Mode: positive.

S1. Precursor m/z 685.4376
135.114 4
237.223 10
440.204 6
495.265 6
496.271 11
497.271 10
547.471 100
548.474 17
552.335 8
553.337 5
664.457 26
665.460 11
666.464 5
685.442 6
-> Tentative composition C42H63NaO4P+. This ion alone may not settle the call. Some main peaks are unassigned, so the spectrum may be mixed. RT = 763 s

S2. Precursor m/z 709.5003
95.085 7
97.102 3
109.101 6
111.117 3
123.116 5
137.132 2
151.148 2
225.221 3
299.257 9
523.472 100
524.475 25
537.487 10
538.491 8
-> By mass alone: 109.101 C8H13+, 95.085 C7H11+. RT = 770 s

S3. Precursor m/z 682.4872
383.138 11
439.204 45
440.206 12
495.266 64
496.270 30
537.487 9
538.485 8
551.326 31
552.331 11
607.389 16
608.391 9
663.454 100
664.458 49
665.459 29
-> [M+NH4]+ of C42H63O4P; best candidate, uncertain: Tris(2,4-di-tert-butylphenyl)phosphate, CC(C)(C)c1ccc(OP(=O)(Oc2ccc(C(C)(C)C)cc2C(C)(C)C)Oc2ccc(C(C)(C)C)cc2C(C)(C)C)c(C(C)(C)C)c1. What was isolated is the M+2 isotope of that ion. RT = 774 s

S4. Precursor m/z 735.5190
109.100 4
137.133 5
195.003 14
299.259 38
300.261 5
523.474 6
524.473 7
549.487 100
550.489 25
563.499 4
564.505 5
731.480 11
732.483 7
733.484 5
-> Tentative composition C39H76O10P+. RT = 777 s.
Annotated peaks: 137.133: C10H17+; 299.259: C18H35O3+; 523.474: C33H63O4+; 549.487: C35H65O4+

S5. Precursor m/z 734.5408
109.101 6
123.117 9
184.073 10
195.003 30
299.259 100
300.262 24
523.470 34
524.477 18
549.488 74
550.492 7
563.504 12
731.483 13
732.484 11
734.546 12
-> By mass alone: 123.117 C9H15+, 109.101 C8H13+. RT = 780 s

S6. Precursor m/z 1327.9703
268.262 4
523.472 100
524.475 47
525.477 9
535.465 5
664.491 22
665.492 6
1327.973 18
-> Tentative composition C70H141N2O16P2+. Some main peaks are unassigned, so the spectrum may be mixed. RT = 814 s

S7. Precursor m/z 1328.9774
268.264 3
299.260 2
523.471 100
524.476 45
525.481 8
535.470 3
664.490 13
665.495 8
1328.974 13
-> Tentative composition C70H141N2O16P2+. What was isolated is the M+1 isotope of that ion. RT = 818 s

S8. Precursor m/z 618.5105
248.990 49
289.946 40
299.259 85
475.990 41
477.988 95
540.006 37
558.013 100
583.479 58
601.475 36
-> Tentative composition C38H68NO5+. Some main peaks are unassigned, so the spectrum may be mixed. RT = 822 s

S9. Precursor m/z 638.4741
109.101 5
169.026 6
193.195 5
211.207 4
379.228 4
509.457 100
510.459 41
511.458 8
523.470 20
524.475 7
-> Tentatively CCCCCCCCCCCCCCCCC(=O)OC(COC(=O)CCCCCCCCCCC)COP(=O)(O)OC or a related isomer (C33H65O8P, [M+NH4]+). Likely class: Glycerophospholipids. RT = 840 s.
Possible structures for C33H65O8P [M+NH4]+ (probability): CCCCCCCCCCCCCCC(=O)OC(COC(=O)CCCCCCCCCCCCC)COP(=O)(O)OC: 19%; CCCCCCCCCCCCCCCC(=O)OC(COC(=O)CCCCCCCCCCCC)COP(=O)(O)OC: 11%; CCCCCCCCCCCCCCCCC(=O)OC(COC(=O)CCCCCCCCCCC)COP(=O)(O)OC: 9%; CCCCCCCCCCCCCCCCC(=O)OCC(COP(=O)(O)OC)OC(=O)CCCCCCCCCCC: 8%; CCCCCCCCCCCCCCC(=O)OCC(COP(=O)(O)OC)OC(=O)CCCCCCCCCCCCC (in silico): 3%; something else: 50%
Annotated peaks: 109.101: C8H13+; 169.026: C4H10O5P+; 193.195: C14H25+; 509.457: C32H61O4+

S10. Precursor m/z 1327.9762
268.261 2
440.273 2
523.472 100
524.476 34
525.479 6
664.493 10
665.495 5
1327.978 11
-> Tentative composition C70H141N2O16P2+. Some main peaks are unassigned, so the spectrum may be mixed. RT = 845 s

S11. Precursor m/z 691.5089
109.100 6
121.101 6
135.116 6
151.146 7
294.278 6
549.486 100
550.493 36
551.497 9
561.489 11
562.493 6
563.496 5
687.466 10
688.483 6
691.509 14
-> By mass alone: 135.116 C10H15+, 121.101 C9H13+. RT = 848 s

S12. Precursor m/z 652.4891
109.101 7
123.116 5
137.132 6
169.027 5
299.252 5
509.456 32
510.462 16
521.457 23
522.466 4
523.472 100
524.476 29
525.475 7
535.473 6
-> Tentatively CCCCCCCCCCCCCCCCCC(=O)OC(COC(=O)CCCCCCCCCCC)COP(=O)(O)OC or a related isomer (C34H67O8P, [M+NH4]+). Likely class: Glycerophospholipids. RT = 855 s.
Possible structures for C34H67O8P [M+NH4]+ (probability): CCCCCCCCCCCCCCCC(=O)OC(COC(=O)CCCCCCCCCCCCC)COP(=O)(O)OC: 20%; CCCCCCCCCCCCCCCCC(=O)OC(COC(=O)CCCCCCCCCCCC)COP(=O)(O)OC: 11%; CCCCCCCCCCCCCCCCCC(=O)OC(COC(=O)CCCCCCCCCCC)COP(=O)(O)OC: 8%; CCCCCCCCCCCCCCC(=O)OCC(COP(=O)(O)OC)OC(=O)CCCCCCCCCCCCCC: 7%; CCCCCCCCCCCCCCCC(=O)OCC(COP(=O)(O)OC)OC(=O)CCCCCCCCCCCCC: 5%; something else: 49%
Annotated peaks: 109.101: C8H13+; 137.132: C10H17+; 169.027: C4H10O5P+; 509.456: C32H61O4+; 521.457: C33H61O4+; 523.472: C33H63O4+

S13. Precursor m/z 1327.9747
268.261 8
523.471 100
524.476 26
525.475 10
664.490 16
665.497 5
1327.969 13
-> Tentative composition C70H141N2O16P2+. Some main peaks are unassigned, so the spectrum may be mixed. RT = 923 s

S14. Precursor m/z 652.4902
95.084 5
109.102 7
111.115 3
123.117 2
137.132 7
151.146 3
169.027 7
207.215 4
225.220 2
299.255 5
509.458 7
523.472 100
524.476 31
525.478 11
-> Tentatively CCCCCCCCCCCCCCCCCC(=O)OC(COC(=O)CCCCCCCCCCC)COP(=O)(O)OC or a related isomer (C34H67O8P, [M+NH4]+). Likely class: Glycerophospholipids. RT = 948 s.
Possible structures for C34H67O8P [M+NH4]+ (probability): CCCCCCCCCCCCCCCC(=O)OC(COC(=O)CCCCCCCCCCCCC)COP(=O)(O)OC: 20%; CCCCCCCCCCCCCCCCC(=O)OC(COC(=O)CCCCCCCCCCCC)COP(=O)(O)OC: 11%; CCCCCCCCCCCCCCCCCC(=O)OC(COC(=O)CCCCCCCCCCC)COP(=O)(O)OC: 8%; CCCCCCCCCCCCCCC(=O)OCC(COP(=O)(O)OC)OC(=O)CCCCCCCCCCCCCC: 7%; CCCCCCCCCCCCCCCC(=O)OCC(COP(=O)(O)OC)OC(=O)CCCCCCCCCCCCC: 5%; something else: 49%
Annotated peaks: 109.102: C8H13+; 137.132: C10H17+; 169.027: C4H10O5P+; 509.458: C32H61O4+; 523.472: C33H63O4+

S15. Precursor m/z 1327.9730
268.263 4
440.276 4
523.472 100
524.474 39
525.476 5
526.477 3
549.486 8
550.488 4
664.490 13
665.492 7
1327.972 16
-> Tentative composition C70H141N2O16P2+. Some main peaks are unassigned, so the spectrum may be mixed. RT = 954 s

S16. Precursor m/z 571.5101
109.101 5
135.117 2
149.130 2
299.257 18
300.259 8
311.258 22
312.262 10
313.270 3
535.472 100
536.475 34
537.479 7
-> Tentative composition C34H68NO5+. RT = 1002 s

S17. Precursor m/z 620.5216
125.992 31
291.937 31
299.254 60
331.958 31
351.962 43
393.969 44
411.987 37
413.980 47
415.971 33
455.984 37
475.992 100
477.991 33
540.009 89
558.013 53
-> Tentative composition C38H70NO5+. Some main peaks are unassigned, so the spectrum may be mixed. RT = 1011 s

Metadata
Source: Stenotrophomonas
MS platform: maXis 4G
Sample: material: microbial isolate extract
Study: Subset of metabolome from diseased human lung for protocol example
